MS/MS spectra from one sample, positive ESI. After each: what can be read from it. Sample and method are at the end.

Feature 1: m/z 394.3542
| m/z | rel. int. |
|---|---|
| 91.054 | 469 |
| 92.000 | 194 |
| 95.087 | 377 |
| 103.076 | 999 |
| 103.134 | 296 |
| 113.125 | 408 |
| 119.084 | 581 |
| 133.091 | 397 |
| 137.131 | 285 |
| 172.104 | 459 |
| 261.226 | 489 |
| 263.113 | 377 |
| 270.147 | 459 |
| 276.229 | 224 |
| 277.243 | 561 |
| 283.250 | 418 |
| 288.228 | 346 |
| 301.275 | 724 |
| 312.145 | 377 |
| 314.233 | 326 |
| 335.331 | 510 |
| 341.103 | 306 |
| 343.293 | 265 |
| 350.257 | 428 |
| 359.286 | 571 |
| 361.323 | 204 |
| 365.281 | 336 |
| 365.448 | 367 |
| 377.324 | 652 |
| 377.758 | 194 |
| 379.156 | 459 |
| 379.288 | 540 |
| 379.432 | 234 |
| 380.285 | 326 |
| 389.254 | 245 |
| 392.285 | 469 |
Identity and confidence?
Mass differences fit NH3 to 377.324. Small ions: 95.087 C7H11+. Retention 30.4 min.

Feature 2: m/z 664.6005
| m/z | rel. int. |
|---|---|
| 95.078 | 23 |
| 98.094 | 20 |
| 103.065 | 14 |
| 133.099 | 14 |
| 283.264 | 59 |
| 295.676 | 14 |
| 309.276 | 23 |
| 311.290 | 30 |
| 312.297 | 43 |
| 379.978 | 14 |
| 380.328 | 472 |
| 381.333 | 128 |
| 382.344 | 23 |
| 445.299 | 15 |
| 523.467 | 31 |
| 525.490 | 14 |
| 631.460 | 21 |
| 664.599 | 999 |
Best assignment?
Candidate ion formulas, none certain: C45H78NO2+ (score 0.50, explains 72%). Under C45H78NO2+: assigned ions: 382.344 C27H44N+, 380.328 C27H42N+, 311.290 C20H39O2+, 309.276 C20H37O2+, 283.264 C18H35O2+. Retention 30.4 min.

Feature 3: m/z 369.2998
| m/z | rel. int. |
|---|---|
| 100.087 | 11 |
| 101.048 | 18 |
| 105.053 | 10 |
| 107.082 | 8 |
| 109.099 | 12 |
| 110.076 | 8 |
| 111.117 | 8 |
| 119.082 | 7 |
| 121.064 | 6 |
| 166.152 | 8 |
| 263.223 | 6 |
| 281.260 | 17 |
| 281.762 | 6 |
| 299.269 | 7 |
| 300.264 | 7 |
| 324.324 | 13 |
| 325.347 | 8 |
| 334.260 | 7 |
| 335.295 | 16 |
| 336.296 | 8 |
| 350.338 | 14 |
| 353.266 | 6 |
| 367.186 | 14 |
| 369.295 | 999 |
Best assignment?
Best ion formula, uncertain: C20H42NaO4+. Another ion of the same compound would help confirm this. Retention 30.6 min.

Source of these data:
Sample origin: Bacteria (unidentified marine isolate)
Mass spectrometer: micrOTOF-Q II
Material: bacterial culture extract
Method: C18 reverse phase, ESI positive, micrOTOF-Q II
Insecticidal activity class: C
Medium: A1 liquid medium
Extract: ethyl acetate
Data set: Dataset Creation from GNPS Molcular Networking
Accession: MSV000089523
